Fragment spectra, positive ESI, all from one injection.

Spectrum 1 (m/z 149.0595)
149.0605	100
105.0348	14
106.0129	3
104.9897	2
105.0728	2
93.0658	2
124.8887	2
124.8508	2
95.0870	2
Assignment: C9H9O2+; most likely C9H8O2 as [M+H]+. No structure assigned. Elutes at 269 s.

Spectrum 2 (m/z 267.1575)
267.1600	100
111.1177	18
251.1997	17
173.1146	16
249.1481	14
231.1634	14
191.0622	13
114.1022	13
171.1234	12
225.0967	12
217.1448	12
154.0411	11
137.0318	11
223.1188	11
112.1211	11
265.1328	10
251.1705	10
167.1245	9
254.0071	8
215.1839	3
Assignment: Tentative composition C15H23O4+. This scan alone may not settle the call. Elutes at 274 s.

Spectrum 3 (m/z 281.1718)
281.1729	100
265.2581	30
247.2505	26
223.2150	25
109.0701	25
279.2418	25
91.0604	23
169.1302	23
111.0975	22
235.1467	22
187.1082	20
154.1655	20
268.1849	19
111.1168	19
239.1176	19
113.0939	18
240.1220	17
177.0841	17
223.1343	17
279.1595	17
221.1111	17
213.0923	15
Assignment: By mass alone: 111.1168 C8H15+. Elutes at 272 s.

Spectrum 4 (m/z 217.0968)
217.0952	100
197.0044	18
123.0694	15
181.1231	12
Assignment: Tentative composition C8H19NaO3P+. This ion alone may not settle the call. Elutes at 268 s.

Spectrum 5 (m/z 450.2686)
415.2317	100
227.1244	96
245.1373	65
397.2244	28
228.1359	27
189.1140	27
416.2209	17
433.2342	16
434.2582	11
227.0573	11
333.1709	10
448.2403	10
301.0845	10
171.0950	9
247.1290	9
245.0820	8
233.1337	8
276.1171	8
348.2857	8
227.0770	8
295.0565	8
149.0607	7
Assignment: Tentative composition C21H40NO9+. Elutes at 261 s.
Assigned peaks: 415.2317 C21H35O8+ (loss of H2O + NH3); 397.2244 C21H33O7+ (loss of 2 H2O + NH3); 333.1709 C19H25O5+; 245.1373 C12H21O5+; 245.0820 C14H13O4+; 233.1337 C18H17+; 227.0770 C7H15O8+; 189.1140 C9H17O4+; 149.0607 C9H9O2+

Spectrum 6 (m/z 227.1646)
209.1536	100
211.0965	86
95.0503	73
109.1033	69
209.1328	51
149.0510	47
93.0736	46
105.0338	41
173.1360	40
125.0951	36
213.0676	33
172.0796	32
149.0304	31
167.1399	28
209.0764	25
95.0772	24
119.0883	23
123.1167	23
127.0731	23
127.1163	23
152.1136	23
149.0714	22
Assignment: Tentative composition C13H23O3+. Much of the strong signal is not assigned to this ion. Elutes at 268 s.

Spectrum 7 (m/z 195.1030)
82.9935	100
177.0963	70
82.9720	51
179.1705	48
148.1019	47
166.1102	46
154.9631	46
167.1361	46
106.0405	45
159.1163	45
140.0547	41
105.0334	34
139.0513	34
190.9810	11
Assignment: Tentative composition C11H15O3+. This scan alone may not settle the call. Elutes at 270 s.

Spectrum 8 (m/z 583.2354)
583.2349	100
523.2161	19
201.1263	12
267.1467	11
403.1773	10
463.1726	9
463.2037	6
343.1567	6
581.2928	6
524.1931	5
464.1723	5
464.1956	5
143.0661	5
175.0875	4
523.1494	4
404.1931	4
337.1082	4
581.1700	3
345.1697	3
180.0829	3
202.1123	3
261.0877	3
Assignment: Neutral losses: C2H4O2 to 523.2161, C6H12O6 to 403.1773. Elutes at 273 s.

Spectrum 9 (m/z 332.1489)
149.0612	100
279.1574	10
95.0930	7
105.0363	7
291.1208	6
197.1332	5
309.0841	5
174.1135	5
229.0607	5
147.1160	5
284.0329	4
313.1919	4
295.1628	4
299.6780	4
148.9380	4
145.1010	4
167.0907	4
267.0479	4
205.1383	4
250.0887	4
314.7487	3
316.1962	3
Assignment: Composition C18H22NO5+; not identified further. This scan alone may not settle the call. Elutes at 274 s.
Ranked candidates for C18H18O5 [M+NH4]+: 0.30 Diethylene glycol dibenzoate, O=C(OCCOCCOC(=O)c1ccccc1)c1ccccc1; 0.70 none of these
Assigned peaks: 291.1208 C16H19O5+ (loss of C2H3N); 197.1332 C15H17+; 174.1135 C8H16NO3+; 149.0612 C9H9O2+; 147.1160 C11H15+; 145.1010 C11H13+

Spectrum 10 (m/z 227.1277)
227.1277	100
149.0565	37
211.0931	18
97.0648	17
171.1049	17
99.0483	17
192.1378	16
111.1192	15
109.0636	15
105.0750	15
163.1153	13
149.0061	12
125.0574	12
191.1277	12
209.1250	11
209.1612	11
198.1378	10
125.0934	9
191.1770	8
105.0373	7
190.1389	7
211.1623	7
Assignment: Tentative composition C12H19O4+. This scan alone may not settle the call. Elutes at 261 s.

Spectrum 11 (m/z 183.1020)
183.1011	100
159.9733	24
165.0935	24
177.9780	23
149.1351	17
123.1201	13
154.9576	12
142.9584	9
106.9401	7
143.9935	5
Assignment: Tentative composition C10H15O3+. This scan alone may not settle the call. Elutes at 273 s.

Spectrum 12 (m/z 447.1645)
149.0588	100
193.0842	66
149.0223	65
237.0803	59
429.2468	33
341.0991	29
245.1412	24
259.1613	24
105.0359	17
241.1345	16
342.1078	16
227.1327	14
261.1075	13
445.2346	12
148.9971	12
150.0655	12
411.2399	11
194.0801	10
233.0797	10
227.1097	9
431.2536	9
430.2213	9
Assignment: C23H27O9+; most likely C23H26O9 as [M+H]+. No structure assigned. Class: Benzene and substituted derivatives. This scan alone may not settle the call. Elutes at 275 s.
Ranked candidates for C23H26O9 [M+H]+: 0.20 O=C(OCCOCCOC(=O)c1ccccc1C(=O)OCCOCCO)c1ccccc1 (in silico); 0.80 none of these
Assigned peaks: 341.0991 C19H17O6+; 245.1412 C12H21O5+; 233.0797 C13H13O4+; 193.0842 C11H13O3+; 149.0588 C9H9O2+; 149.0223 C8H5O3+

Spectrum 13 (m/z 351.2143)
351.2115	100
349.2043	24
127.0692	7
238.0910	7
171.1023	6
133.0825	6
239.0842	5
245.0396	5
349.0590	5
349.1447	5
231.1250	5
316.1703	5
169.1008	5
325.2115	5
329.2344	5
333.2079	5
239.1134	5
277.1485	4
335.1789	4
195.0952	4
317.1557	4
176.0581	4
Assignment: Tentative formulas, best first: C20H31O5+ (score 0.09, explains 34%). Elutes at 267 s.

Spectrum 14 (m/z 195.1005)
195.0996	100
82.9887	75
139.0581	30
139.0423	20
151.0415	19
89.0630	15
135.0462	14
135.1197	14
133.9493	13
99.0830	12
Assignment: Tentative composition C11H15O3+. This scan alone may not settle the call. Much of the strong signal is not assigned to this ion. Elutes at 267 s.

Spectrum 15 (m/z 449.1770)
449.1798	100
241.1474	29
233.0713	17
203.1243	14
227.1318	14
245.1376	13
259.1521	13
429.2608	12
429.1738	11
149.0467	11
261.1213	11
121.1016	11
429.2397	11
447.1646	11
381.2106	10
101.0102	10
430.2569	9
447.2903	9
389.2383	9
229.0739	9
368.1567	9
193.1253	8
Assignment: Neutral losses: HF to 429.1738. By mass alone: 121.1016 C9H13+. Elutes at 274 s.

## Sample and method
Sample origin: Homo sapiens
MS platform: maXis
Treatment: decomposition of donor body outdoors
Material: skin swab
Clinical group: deceased
Extract: 80% methanol
Method: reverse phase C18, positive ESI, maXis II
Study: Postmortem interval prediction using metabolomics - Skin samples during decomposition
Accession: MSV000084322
